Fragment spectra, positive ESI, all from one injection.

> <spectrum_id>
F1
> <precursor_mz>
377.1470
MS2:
    84.0810/469 [C5H10N+]
    86.0965/1589 [C5H12N+]
    110.0704/809 [C5H8N3+]
    120.0808/2119 [C8H10N+]
    129.1025/1793 [C6H13N2O+]
    156.0787/569
    172.0881/2086 [C12H12O+•]
    186.1265/451
    198.0679/397
    200.0834/1289 [C13H12O2+•]
    216.0761/1332 [C11H10N3O2+]
    243.0888/10000 [C12H11N4O2+ (piece *n1c2nc(=O)[nH]c(=O)c-2nc2cc(C)c(C)cc21)]
    244.0911/751
    377.1454/3855 [precursor]
Call: Likely Riboflavin, Cc1cc2nc3c(=O)[nH]c(=O)nc-3n(CC(O)C(O)C(O)CO)c2cc1C (C17H20N4O6, [M+H]+). Class: Pteridines and derivatives. Estimated probability 0.89. tR 3.8 min.
Ranked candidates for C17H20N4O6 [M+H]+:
- Riboflavin, Cc1cc2nc3c(=O)[nH]c(=O)nc-3n(CC(O)C(O)C(O)CO)c2cc1C: 0.89
- none of these: 0.11

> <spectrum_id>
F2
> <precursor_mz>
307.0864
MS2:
    93.0334/1725 [C6H5O+]
    96.0675/1511
    108.0451/1736 [C6H6NO+]
    120.0442/6348 [C7H6NO+ (piece *c1ccc(NC=O)cc1)]
    120.0809/1508 [C8H10N+]
    123.0790/7876 [C6H9N3+•]
    124.0868/10000 [C6H10N3+ (piece *Nc1nc(C)cc(C)n1)]
    136.0395/3372 [C7H6NO2+]
    148.0508/6655 [C7H6N3O+]
    184.0069/4609 [C7H6NO3S+ (piece *S(=O)(=O)c1ccc(NC=O)cc1)]
    186.0344/2006
    204.0444/8828 [C6H10N3O3S+]
    241.1094/4939 [C13H13N4O+ loss of H2O2S]
    307.0882/9419 [precursor]
Call: Likely Cc1cc(C)nc(NS(=O)(=O)c2ccc(NC=O)cc2)n1 (C13H14N4O3S, [M+H]+). Class: Benzene and substituted derivatives. Estimated probability 0.72. tR 3.8 min.
Ranked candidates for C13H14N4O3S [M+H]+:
- Cc1cc(C)nc(NS(=O)(=O)c2ccc(NC=O)cc2)n1: 0.72
- none of these: 0.28

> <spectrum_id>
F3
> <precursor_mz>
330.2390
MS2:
    72.0810/6987 [C4H10N+]
    86.0966/3823 [C5H12N+]
    110.0705/1349 [C5H8N3+]
    120.0813/2296 [C8H10N+]
    123.0428/1823 [C5H5N3O+•]
    129.1019/2002 [C6H13N2O+]
    136.0779/2812
    149.0601/1671 [C9H9O2+]
    171.1499/10000 [C9H19N2O+]
    173.1279/2037 [C8H17N2O2+]
    185.1658/1442 [C10H21N2O+]
    199.1470/1980
    231.1708/1779 [C11H23N2O3+ loss of C5H9NO]
    279.1041/1528
Call: Ion C16H32N3O4+, likely [M+H]+ of C16H31N3O4; structure open. A better scan would help confirm this. Estimated probability 0.88. tR 3.9 min.

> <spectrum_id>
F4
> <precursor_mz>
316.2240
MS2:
    86.0966/10000 [C5H12N+]
    87.1020/1127
    120.0815/1536 [C8H10N+]
    123.0438/724 [C7H7O2+]
    129.1020/919 [C6H13N2O+]
    132.1042/1985
    146.0617/905
    157.1346/8276 [C8H17N2O+]
    188.0716/2461
    203.1408/1576 [C12H17N3+•]
    251.0982/1395
    269.1055/2717
    287.1163/2568
    305.1273/1234
Call: Ion C15H30N3O4+, likely [M+H]+ of C15H29N3O4; structure open. A better scan would help confirm this. Estimated probability 0.93. tR 3.9 min.
Ranked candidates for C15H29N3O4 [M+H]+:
- Leu-Ala-Leu, CC(C)CC(N)C(=O)NC(C)C(=O)NC(CC(C)C)C(=O)O: 0.12
- none of these: 0.88

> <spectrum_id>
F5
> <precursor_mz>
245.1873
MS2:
    86.0970/1141 [C5H12N+]
    91.0544/2688 [C7H7+]
    105.0712/1254
    107.0861/1085 [C8H11+]
    117.0710/804
    119.0860/10000 [C9H11+]
    120.0874/1271
    121.1016/2391 [C9H13+]
    133.1008/3455 [C10H13+]
    137.0961/3550 [C9H13O+]
    161.0963/2244
    163.1130/1716
    165.0913/1259
    179.1083/1582
Call: Ion formula probably C12H25N2O3+. A better scan would help confirm this. Estimated probability 0.63. tR 4.0 min.

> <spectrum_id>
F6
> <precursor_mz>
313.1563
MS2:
    86.0973/807 [C5H12N+]
    103.0551/1086 [C8H7+]
    110.0709/569
    120.0806/10000 [C8H10N+]
    121.0401/1035 [C6H5N2O+]
    121.0861/722
    126.0924/455 [C7H12NO+]
    130.0850/455
    139.0492/3650
    140.0538/671
    149.0602/546 [C9H9O2+]
    166.0871/739 [C9H12NO2+]
    267.1086/534
    311.1588/881
Call: Likely Phe-Phe, NC(Cc1ccccc1)C(=O)NC(Cc1ccccc1)C(=O)O or a close isomer (C18H20N2O3, [M+H]+). Class: Carboxylic acids and derivatives. Estimated probability 0.90. tR 4.1 min.
Ranked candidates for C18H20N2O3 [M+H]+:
- Phe-Phe, NC(Cc1ccccc1)C(=O)NC(Cc1ccccc1)C(=O)O: 0.90
- none of these: 0.10

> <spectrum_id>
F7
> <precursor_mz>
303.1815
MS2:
    105.0701/864 [C8H9+]
    107.0854/813 [C8H11+]
    115.0759/1868 [C6H11O2+]
    119.0853/4797 [C9H11+]
    120.0865/732
    121.1013/1559 [C9H13+]
    159.1175/10000 [C12H15+]
    160.1203/1086
    161.1332/1564 [C12H17+]
    163.1116/1224 [C11H15O+]
    175.1487/829 [C13H19+]
    180.1050/1261
    203.1451/3315
    221.1550/1178 [C14H21O2+ loss of CH6O4]
Call: Ion C15H27O6+, likely [M+H]+ of C15H26O6; structure open. Estimated probability 0.70. tR 4.2 min.

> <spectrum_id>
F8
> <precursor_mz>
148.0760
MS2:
    77.0399/944
    79.0522/874
    91.0532/1192
    94.0642/911
    103.0543/5552 [C8H7+ loss of CH3NO]
    104.0602/669
    105.0438/2065
    106.0645/10000 [C7H8N+ loss of C2H2O]
    118.0646/2034 [C8H8N+ loss of CH2O]
    120.0803/2551 [C8H10N+ loss of CO]
    122.0186/534
    130.0659/8501 [C9H8N+ loss of H2O]
    131.0677/1338
    148.0760/5972 [precursor]
Call: Likely O=C1CCc2ccccc2N1 (C9H9NO, [M+H]+). Estimated probability 0.73. tR 4.2 min.
Ranked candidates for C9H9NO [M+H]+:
- O=C1CCc2ccccc2N1: 0.73
- 1,4-dihydroquinolin-3-ol, OC1=CNc2ccccc2C1: 0.05
- none of these: 0.22

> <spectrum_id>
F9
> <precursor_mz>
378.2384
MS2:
    70.0651/821 [C4H8N+]
    84.0804/382
    86.0967/1803 [C5H12N+]
    104.0537/724
    120.0809/10000 [C8H10N+]
    121.0850/612
    132.1021/482 [C6H14NO2+]
    172.1168/1870
    185.1652/630 [C10H21N2O+]
    217.1372/2255
    219.1508/927
    229.1536/515 [C11H21N2O3+]
    263.1420/803
    279.1724/603
Call: Tentatively Val-Ile-Phe, CCC(C)C(NC(=O)C(N)C(C)C)C(=O)NC(Cc1ccccc1)C(=O)O or a related isomer (C20H31N3O4, [M+H]+). Class: Polypeptides. A better scan would help confirm this. Estimated probability 0.51. tR 4.3 min.
Ranked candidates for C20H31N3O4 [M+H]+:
- Val-Leu-Phe, CC(C)CC(NC(=O)C(N)C(C)C)C(=O)NC(Cc1ccccc1)C(=O)O: 0.15
- Val-Ile-Phe, CCC(C)C(NC(=O)C(N)C(C)C)C(=O)NC(Cc1ccccc1)C(=O)O: 0.06
- none of these: 0.79

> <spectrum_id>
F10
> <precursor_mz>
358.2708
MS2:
    86.0960/10000 [C5H12N+]
    87.1008/558
    110.0696/449
    130.0662/570 [C9H8N+]
    131.0477/437
    132.1038/610
    199.1541/564
    199.1813/3291 [C11H23N2O+]
    220.0377/506
    245.1857/1099 [C12H25N2O3+]
    246.1924/478
    259.0827/443
Call: Ion C18H36N3O4+, likely [M+H]+ of C18H35N3O4; structure open. Estimated probability 0.95. tR 4.3 min.
Ranked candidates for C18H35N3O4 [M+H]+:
- Leu-leu-leu, CC(C)CC(N)C(=O)NC(CC(C)C)C(=O)NC(CC(C)C)C(=O)O: 0.15
- Ile-Ile-Ile, CCC(C)C(N)C(=O)NC(C(=O)NC(C(=O)O)C(C)CC)C(C)CC: 0.04
- none of these: 0.81

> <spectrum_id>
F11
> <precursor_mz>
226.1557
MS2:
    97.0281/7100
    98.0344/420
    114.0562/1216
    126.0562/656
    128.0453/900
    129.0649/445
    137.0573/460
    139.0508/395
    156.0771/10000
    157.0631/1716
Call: Tentative formulas, best first: C11H20N3O2+ 0.76. If C11H20N3O2+: fragment formulas: 156.0771 C6H10N3O2+, 128.0453 C4H6N3O2+, 97.0281 C5H5O2+. tR 4.4 min.

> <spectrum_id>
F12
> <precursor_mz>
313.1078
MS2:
    107.0479/783
    173.0600/1069 [C11H9O2+]
    207.0806/892 [C15H11O+]
    210.0688/715
    211.0736/791
    221.0951/2576 [C16H13O+ loss of C2H4O4]
    225.0908/4185 [C15H13O2+ loss of C3H4O3]
    239.1074/1082 [C16H15O2+ loss of C2H2O3]
    249.0916/4656 [C17H13O2+ loss of CH2O2 + H2O]
    253.0872/812 [C16H13O3+ loss of C2H4O2]
    267.1027/10000 [C17H15O3+ loss of CH2O2]
    268.1064/1625
    277.0854/1725 [C18H13O3+ loss of 2 H2O]
    295.0971/2151 [C18H15O4+ loss of H2O]
Call: Ion C18H17O5+, likely [M+H]+ of C18H16O5; structure open. Estimated probability 0.89. tR 4.4 min.

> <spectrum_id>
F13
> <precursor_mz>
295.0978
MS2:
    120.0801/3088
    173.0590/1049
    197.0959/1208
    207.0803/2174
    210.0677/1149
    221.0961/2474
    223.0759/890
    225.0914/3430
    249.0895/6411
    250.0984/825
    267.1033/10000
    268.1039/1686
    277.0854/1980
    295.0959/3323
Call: Neutral losses: CO to 267.1033, C2H2O3 to 221.0961. tR 4.5 min.

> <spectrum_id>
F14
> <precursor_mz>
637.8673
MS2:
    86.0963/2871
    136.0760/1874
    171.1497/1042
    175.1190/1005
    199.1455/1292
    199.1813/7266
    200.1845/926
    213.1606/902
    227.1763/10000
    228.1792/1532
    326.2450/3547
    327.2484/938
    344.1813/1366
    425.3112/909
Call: Small ions: 171.1497 C9H19N2O+, 136.0760 C8H10NO+, 86.0963 C5H12N+. Commonly read as 136.0760 (tyrosine immonium), 86.0963 (leucine or isoleucine immonium), though other structures fit. tR 4.6 min.

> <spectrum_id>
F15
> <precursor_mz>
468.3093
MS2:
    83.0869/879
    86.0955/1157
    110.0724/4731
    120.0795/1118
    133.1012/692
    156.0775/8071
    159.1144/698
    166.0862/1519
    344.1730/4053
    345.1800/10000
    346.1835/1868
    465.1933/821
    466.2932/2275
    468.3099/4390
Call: Ion formula probably C24H42N3O6+. A better scan would help confirm this. tR 4.6 min.

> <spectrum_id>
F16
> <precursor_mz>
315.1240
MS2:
    105.0680/1512
    107.0487/4617 [C7H7O+]
    123.0436/5244 [C7H7O2+]
    133.0646/10000 [C9H9O+]
    134.0695/595
    137.0600/759 [C8H9O2+]
    145.0658/5825 [C10H9O+]
    147.0825/693
    149.0613/1282
    165.0566/790
    175.0750/899 [C11H11O2+]
    261.0943/978
    264.0768/753
    280.1047/668
Call: Tentatively 6-Hydroxyenterolactone, O=C1OCC(Cc2cccc(O)c2)C1Cc1cc(O)ccc1O or a related isomer (C18H18O5, [M+H]+). Class: Furanoid lignans. Estimated probability 0.52. tR 4.6 min.
Ranked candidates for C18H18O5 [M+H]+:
- 5-Hydroxyenterolactone, O=C1OCC(Cc2cccc(O)c2)C1Cc1cc(O)cc(O)c1: 0.26
- 4'-Hydroxyenterolactone, O=C1OCC(Cc2ccc(O)c(O)c2)C1Cc1cccc(O)c1: 0.10
- 4-Hydroxyenterolactone, O=C1OCC(Cc2cccc(O)c2)C1Cc1ccc(O)c(O)c1: 0.08
- 6'-Hydroxyenterolactone, O=C1OCC(Cc2cc(O)ccc2O)C1Cc1cccc(O)c1: 0.04
- 6-Hydroxyenterolactone, O=C1OCC(Cc2cccc(O)c2)C1Cc1cc(O)ccc1O: 0.04
- none of these: 0.48

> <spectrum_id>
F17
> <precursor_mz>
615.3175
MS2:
    120.0815/903 [C8H10N+]
    148.0725/1074
    190.0847/1818 [C9H13NNaO2+]
    202.0843/3831 [C10H13NNaO2+]
    281.1617/907
    315.1678/2192
    327.1705/2168
    365.1435/992 [C14H22N4NaO6+]
    367.1631/2037
    490.2290/1761 [C26H33N3NaO5+]
    491.2371/2720 [C26H34N3NaO5+•]
    492.2469/10000 [C26H35N3NaO5+]
    493.2509/2480
    615.3161/3940 [precursor]
Call: Tentatively Urobilinogen, CCC1=C(C)C(Cc2[nH]c(Cc3[nH]c(CC4NC(=O)C(C)=C4CC)c(C)c3CCC(=O)O)c(CCC(=O)O)c2C)NC1=O (C33H44N4O6, [M+Na]+). Estimated probability 0.51. tR 4.8 min.
Ranked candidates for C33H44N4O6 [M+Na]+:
- Urobilinogen, CCC1=C(C)C(Cc2[nH]c(Cc3[nH]c(CC4NC(=O)C(C)=C4CC)c(C)c3CCC(=O)O)c(CCC(=O)O)c2C)NC1=O: 0.51
- CCC1=C(C)C(Cc2[nH]c(Cc3[nH]c(CC4NC(=O)C(CC)=C4C)c(C)c3CCC(=O)O)c(CCC(=O)O)c2C)NC1=O: 0.07
- none of these: 0.42

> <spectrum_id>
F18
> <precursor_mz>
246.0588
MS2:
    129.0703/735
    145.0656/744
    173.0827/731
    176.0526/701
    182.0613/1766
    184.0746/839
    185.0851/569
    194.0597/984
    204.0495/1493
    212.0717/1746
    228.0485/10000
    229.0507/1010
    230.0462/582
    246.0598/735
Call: Neutral losses: H2O to 228.0485, H2S to 212.0717. Small ions: 129.0703 C10H9+. Tentative formulas, best first: C13H12NO2S+ 0.46. tR 4.9 min.

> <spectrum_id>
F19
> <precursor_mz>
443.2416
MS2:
    129.1017/495
    132.0762/476
    159.1192/665
    160.0968/1586
    163.1123/552 [C11H15O+]
    195.1214/483
    371.2585/577
    407.2157/583
    425.2289/5161 [C24H34NaO5+ loss of H2O]
    426.2339/1605
    441.2239/495
    443.2411/10000 [precursor]
Call: Ion formula probably C24H36NaO6+. Estimated probability 0.88. tR 5.0 min.

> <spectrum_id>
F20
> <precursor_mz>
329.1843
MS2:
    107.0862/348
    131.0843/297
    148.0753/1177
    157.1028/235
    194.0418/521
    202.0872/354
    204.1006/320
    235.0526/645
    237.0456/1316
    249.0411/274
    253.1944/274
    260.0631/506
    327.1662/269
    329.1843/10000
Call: Small ions: 107.0862 C8H11+. tR 5.1 min.

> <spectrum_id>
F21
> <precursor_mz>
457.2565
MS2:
    107.0841/206
    133.1014/224 [C10H13+]
    147.1173/171
    157.0635/531 [C9H10NaO+]
    183.1181/180
    227.1390/182
    228.0479/240
    256.0414/289
    315.0818/175
    421.2364/171
    439.2455/4980 [C25H36NaO5+ loss of H2O]
    440.2511/1256
    441.2639/176
    457.2567/10000 [precursor]
Call: Ion C25H38NaO6+, likely [M+Na]+ of C25H38O6; structure open. Class: Prenol lipids. Estimated probability 0.87. tR 5.2 min.

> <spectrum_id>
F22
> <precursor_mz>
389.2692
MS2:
    119.0861/5435 [C9H11+]
    145.1016/3816 [C11H13+]
    147.1173/3179 [C11H15+]
    157.1018/4187 [C12H13+]
    159.1171/5610 [C12H15+]
    169.1032/3667
    185.1337/5068 [C14H17+]
    211.1474/6099 [C16H19+]
    229.1592/4102 [C16H21O+]
    247.1691/5308 [C16H23O2+]
    311.2007/3225 [C21H27O2+ loss of C3H10O2]
    353.2484/10000 [C24H33O2+ loss of 2 H2O]
    355.2638/6489
    371.2576/6685 [C24H35O3+ loss of H2O]
Call: Likely CC(CCC(=O)O)C1CCC2C3C(O)C(O)C4CC(O)CCC4(C)C3CC(O)C12C or a close isomer (C24H40O6, [M+H-2H2O]+). Class: Steroids and steroid derivatives. Estimated probability 0.81. tR 5.3 min.
Ranked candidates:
- 3beta,7alpha,12alpha-Trihydroxychol-5-en-24-oic Acid, CC(CCC(=O)O)C1CCC2C3C(O)C=C4CC(O)CCC4(C)C3CC(O)C12C as [M+H-H2O]+: 0.11
- CC(CCC(=O)O)C1CCC2C3C(O)C(O)C4CC(O)CCC4(C)C3CC(O)C12C as [M+H-2H2O]+: 0.05
- CC(CCC(=O)O)C1CCC2C3C(=O)C(O)C4CC(O)CCC4(C)C3CCC12C as [M+H-H2O]+: 0.04
- none of these: 0.80

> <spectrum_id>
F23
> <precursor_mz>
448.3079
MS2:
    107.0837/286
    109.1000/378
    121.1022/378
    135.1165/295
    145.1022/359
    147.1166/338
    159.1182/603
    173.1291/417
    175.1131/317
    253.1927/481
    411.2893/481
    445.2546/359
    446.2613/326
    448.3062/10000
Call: The ion is C26H42NO5+. tR 5.3 min.

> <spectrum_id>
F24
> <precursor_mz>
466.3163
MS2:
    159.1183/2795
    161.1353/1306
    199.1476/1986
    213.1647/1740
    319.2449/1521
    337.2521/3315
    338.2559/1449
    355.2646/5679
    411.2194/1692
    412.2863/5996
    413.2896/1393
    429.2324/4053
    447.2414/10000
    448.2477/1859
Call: The ion is C26H44NO6+. tR 5.4 min.

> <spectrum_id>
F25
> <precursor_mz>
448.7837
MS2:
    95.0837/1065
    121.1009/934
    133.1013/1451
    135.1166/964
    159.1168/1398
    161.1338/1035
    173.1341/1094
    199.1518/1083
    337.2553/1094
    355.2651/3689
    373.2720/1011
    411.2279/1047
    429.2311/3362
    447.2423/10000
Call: Small ions: 159.1168 C12H15+, 135.1166 C10H15+, 133.1013 C10H13+, 121.1009 C9H13+. tR 5.6 min.

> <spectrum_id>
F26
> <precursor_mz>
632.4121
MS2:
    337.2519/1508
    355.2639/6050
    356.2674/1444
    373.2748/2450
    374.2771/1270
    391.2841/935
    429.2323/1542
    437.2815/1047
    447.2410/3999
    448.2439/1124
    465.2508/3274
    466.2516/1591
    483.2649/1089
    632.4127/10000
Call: No annotation. tR 5.7 min.

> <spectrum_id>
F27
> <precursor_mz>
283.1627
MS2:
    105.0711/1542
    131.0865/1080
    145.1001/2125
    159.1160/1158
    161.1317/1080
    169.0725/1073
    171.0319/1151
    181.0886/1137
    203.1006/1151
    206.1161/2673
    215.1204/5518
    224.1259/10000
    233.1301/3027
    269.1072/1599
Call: Not annotated. tR 5.7 min.

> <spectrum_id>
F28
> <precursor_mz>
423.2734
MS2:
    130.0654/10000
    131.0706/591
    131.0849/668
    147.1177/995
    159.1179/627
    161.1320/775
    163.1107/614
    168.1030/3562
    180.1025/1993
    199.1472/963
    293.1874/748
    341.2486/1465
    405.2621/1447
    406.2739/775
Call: Ion formula probably C24H39O6+. A better scan would help confirm this. Some main peaks are unassigned, so the spectrum may be mixed. tR 5.8 min.

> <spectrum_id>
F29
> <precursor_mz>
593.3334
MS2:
    124.0765/591 [C7H10NO+]
    180.1023/10000 [C10H14NO2+]
    181.1066/1012
    303.1714/5293 [C17H23N2O3+]
    304.1760/796
    305.1820/228
    343.1669/745 [C19H23N2O4+]
    344.1731/676
    345.1818/267
    468.2496/716 [C26H34N3O5+]
    469.2529/286
    470.2646/458 [C26H36N3O5+]
Call: Tentatively Urobilinogen, CCC1=C(C)C(Cc2[nH]c(Cc3[nH]c(CC4NC(=O)C(C)=C4CC)c(C)c3CCC(=O)O)c(CCC(=O)O)c2C)NC1=O (C33H44N4O6, [M+H]+). Class: Tetrapyrroles and derivatives. Estimated probability 0.65. tR 6.0 min.
Ranked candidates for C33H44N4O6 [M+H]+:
- Urobilinogen, CCC1=C(C)C(Cc2[nH]c(Cc3[nH]c(CC4NC(=O)C(C)=C4CC)c(C)c3CCC(=O)O)c(CCC(=O)O)c2C)NC1=O: 0.65
- CCC1=C(C)C(Cc2[nH]c(Cc3[nH]c(CC4NC(=O)C(CC)=C4C)c(C)c3CCC(=O)O)c(CCC(=O)O)c2C)NC1=O: 0.06
- none of these: 0.29

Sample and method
Organism or sample type: Rattus norvegicus
Instrument: impact
Sample metadata: method: C18 reversed-phase UHPLC, positive mode, Bruker maXis Impact; material: cecal content
MassIVE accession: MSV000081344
